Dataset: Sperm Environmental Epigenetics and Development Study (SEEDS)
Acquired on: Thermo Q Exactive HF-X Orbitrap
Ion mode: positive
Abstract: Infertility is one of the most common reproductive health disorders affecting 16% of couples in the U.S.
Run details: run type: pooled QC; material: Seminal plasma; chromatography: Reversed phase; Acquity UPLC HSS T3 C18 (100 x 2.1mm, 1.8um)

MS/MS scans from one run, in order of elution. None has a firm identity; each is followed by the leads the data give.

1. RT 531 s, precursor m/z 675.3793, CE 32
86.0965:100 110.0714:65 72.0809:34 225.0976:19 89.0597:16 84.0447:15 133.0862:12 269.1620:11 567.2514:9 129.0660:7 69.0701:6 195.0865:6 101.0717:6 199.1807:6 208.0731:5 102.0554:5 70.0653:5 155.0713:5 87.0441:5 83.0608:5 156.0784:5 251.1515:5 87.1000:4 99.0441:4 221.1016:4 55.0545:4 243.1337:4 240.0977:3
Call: Low-mass fragments fit 133.0862 C6H13O3+, 129.0660 C5H9N2O2+, 110.0714 C5H8N3+, 102.0554 C4H8NO2+, 89.0597 C4H9O2+, 87.0441 C4H7O2+, 86.0965 C5H12N+, 84.0447 C4H6NO+, 72.0809 C4H10N+, 70.0653 C4H8N+, 69.0701 C5H9+. Often a marker: 110.0714 (histidine immonium), 89.0597 (polyethylene glycol unit), 86.0965 (leucine or isoleucine immonium); isomers are possible. No confident formula. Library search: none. The spectrum may be mixed.

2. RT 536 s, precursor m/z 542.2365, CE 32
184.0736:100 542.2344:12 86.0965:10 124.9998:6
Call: Formula candidates: C27H37NNaO9+ (score 0.69, explains 100%). If right, neutral C27H37NO9, [M+Na]+. If C27H37NNaO9+: main product ions: 184.0736 C10H11NNaO+, 86.0965 C5H12N+. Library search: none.

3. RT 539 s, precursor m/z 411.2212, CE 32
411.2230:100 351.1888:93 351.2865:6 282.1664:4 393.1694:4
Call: Best ion formula, uncertain: C21H32NO7+. The selected precursor is its M+1 isotope peak.

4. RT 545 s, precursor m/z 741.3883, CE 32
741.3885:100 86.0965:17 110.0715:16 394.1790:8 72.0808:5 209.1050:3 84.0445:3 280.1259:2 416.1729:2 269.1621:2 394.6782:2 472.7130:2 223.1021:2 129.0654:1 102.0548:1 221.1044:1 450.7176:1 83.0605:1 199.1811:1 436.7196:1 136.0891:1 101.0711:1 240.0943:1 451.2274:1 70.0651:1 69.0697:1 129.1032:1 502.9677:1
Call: Low-mass fragments fit 129.0654 C5H9N2O2+, 110.0715 C5H8N3+, 102.0548 C4H8NO2+, 101.0711 C4H9N2O+, 86.0965 C5H12N+, 84.0445 C4H6NO+, 83.0605 C4H7N2+, 72.0808 C4H10N+, 70.0651 C4H8N+, 69.0697 C5H9+. Often a marker: 110.0715 (histidine immonium), 86.0965 (leucine or isoleucine immonium), 84.0445 (glutamate or glutamine fragment); isomers are possible. No confident formula. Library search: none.

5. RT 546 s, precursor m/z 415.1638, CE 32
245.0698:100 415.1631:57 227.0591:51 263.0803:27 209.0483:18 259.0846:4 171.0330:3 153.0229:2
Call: No confident formula. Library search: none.

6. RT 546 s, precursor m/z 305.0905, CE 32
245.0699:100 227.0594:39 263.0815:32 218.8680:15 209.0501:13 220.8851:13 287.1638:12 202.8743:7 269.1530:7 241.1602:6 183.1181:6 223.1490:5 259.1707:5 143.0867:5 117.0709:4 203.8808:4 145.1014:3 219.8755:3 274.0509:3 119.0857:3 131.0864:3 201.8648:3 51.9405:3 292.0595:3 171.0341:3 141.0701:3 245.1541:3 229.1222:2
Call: Likely metal adduct ion. (p = 0.54)

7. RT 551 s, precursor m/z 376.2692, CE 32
86.0963:100[C5H12N+] 132.1021:79[C6H14NO2+] 85.0279:76[C4H5O2+] 145.0483:46 278.1788:41 362.1339:36 274.1202:35 81.0692:31[C6H9+]
Call: Best ion formula, uncertain: C19H38NO6+. (p = 0.85)

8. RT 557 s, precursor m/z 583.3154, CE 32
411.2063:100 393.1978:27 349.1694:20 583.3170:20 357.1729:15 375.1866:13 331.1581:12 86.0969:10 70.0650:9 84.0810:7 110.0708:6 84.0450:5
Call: Low-mass fragments fit 110.0708 C5H8N3+, 86.0969 C5H12N+, 84.0810 C5H10N+, 84.0450 C4H6NO+, 70.0650 C4H8N+. No confident formula. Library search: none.

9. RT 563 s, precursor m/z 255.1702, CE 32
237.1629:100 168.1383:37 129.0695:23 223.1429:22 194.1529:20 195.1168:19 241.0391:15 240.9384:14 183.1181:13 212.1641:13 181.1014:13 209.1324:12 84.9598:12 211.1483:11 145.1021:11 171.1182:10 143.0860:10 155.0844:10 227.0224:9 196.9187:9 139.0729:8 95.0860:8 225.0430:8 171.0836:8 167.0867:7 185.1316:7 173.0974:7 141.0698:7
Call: Low-mass fragments fit 168.1383 C10H18NO+, 95.0860 C7H11+. No confident formula. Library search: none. The spectrum may be mixed.

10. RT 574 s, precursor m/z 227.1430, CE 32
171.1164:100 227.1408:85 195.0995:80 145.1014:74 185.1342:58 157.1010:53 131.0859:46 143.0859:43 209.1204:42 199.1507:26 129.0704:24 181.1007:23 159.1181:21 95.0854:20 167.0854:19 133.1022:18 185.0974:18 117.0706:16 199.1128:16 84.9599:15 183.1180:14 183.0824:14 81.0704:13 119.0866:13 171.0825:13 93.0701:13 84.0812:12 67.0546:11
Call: Low-mass fragments fit 171.1164 C13H15+, 157.1010 C12H13+, 145.1014 C11H13+, 143.0859 C11H11+, 131.0859 C10H11+, 129.0704 C10H9+, 95.0854 C7H11+, 93.0701 C7H9+, 81.0704 C6H9+, 67.0546 C5H7+. No confident formula. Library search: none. The spectrum may be mixed.

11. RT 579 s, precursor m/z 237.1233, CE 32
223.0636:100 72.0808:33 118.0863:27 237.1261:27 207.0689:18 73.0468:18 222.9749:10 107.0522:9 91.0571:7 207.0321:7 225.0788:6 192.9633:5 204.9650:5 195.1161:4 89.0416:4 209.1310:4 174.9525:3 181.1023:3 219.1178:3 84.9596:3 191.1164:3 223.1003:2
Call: Likely siloxane background ion. (p = 0.95) The spectrum may be mixed.

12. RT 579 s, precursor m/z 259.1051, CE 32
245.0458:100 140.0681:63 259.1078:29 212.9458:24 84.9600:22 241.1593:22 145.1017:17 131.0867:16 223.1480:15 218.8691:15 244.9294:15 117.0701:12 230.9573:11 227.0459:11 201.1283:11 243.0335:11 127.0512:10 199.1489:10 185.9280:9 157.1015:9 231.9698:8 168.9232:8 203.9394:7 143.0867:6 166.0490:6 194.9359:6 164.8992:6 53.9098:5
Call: Low-mass fragments fit 117.0701 C9H9+. No confident formula. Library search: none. The spectrum may be mixed.

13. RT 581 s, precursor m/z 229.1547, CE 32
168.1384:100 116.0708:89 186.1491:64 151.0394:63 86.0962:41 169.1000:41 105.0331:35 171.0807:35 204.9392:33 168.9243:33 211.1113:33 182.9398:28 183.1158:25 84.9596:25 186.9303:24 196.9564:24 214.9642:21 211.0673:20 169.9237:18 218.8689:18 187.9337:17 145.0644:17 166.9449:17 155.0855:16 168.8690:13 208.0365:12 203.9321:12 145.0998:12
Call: Best ion formula, uncertain: C11H21N2O3+. This spectrum alone may not be enough to confirm it. The spectrum may be mixed.

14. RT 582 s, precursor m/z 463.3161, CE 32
463.3179:100[C26H43N2O5+ precursor] 363.2273:13[C20H31N2O4+] 318.2060:12[C19H28NO3+] 418.2950:9[C25H40NO4+] 234.1487:5[C14H20NO2+] 236.1525:5[C13H20N2O2+•] 149.1198:5[C10H15N+•] 84.0809:4[C5H10N+] 162.1273:3[C11H16N+] 235.1442:3[C13H19N2O2+] 108.0807:3[C7H10N+] 134.0970:3[C9H12N+] 445.1969:2 223.1466:2 148.1124:2[C10H14N+] 121.0883:2[C8H11N+•] 130.0869:2[C6H12NO2+] 192.1394:2 237.1602:1[C13H21N2O2+] 334.2386:1[C20H32NO3+] 107.0735:1 174.1274:1[C12H16N+] 348.2173:1[C20H30NO4+] 135.1047:1 128.0717:1 336.2350:1 191.1302:1 363.1227:1
Call: Best ion formula, uncertain: C26H43N2O5+. (p = 0.63)

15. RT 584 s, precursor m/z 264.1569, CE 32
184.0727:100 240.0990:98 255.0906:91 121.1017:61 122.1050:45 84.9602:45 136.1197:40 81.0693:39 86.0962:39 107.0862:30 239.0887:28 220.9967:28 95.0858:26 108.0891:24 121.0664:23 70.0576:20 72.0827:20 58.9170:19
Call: Low-mass fragments fit 121.1017 C9H13+, 107.0862 C8H11+, 95.0858 C7H11+, 86.0962 C5H12N+. No confident formula. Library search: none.

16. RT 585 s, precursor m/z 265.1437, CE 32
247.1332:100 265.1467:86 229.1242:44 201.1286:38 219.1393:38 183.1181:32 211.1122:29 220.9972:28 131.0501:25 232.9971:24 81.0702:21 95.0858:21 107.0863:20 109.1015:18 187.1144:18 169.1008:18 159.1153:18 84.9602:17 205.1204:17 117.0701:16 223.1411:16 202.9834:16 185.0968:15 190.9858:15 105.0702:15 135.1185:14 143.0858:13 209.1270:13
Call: Mass differences fit H2O to 247.1332, CH2O2 to 219.1393, 3 H2O to 211.1122, CH2O2 + H2O to 201.1286. Low-mass fragments fit 143.0858 C11H11+, 117.0701 C9H9+, 109.1015 C8H13+, 105.0702 C8H9+, 95.0858 C7H11+, 81.0702 C6H9+. No confident formula. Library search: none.

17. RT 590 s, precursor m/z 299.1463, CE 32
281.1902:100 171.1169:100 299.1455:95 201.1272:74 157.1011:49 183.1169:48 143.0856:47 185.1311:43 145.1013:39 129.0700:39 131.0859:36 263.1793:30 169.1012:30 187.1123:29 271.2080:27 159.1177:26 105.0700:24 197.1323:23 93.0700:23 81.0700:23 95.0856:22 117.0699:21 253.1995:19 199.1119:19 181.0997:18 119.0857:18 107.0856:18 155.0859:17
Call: Low-mass fragments fit 171.1169 C13H15+, 169.1012 C13H13+, 157.1011 C12H13+, 155.0859 C12H11+, 145.1013 C11H13+, 143.0856 C11H11+, 131.0859 C10H11+, 129.0700 C10H9+, 119.0857 C9H11+, 117.0699 C9H9+, 107.0856 C8H11+, 105.0700 C8H9+, 95.0856 C7H11+, 93.0700 C7H9+, 81.0700 C6H9+. No confident formula. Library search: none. The spectrum may be mixed.

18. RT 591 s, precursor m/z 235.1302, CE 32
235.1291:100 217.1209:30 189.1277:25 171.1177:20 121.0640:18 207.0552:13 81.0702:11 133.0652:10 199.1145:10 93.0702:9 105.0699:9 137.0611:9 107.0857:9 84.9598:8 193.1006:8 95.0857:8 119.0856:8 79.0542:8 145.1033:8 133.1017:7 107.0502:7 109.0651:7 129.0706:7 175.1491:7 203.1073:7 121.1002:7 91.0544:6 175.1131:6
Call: Mass differences fit H2O to 217.1209. Low-mass fragments fit 109.0651 C7H9O+, 107.0857 C8H11+, 95.0857 C7H11+, 93.0702 C7H9+, 81.0702 C6H9+, 79.0542 C6H7+. No confident formula. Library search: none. The spectrum may be mixed.

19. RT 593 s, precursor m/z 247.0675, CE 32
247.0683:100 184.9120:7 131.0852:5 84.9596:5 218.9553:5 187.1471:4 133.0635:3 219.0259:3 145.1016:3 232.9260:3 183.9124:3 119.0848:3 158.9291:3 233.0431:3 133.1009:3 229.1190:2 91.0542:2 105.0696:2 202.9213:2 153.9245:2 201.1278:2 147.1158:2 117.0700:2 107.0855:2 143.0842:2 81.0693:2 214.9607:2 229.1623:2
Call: Low-mass fragments fit 91.0542 C7H7+. Often a marker: 91.0542 (benzyl or tropylium); isomers are possible. No confident formula. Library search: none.
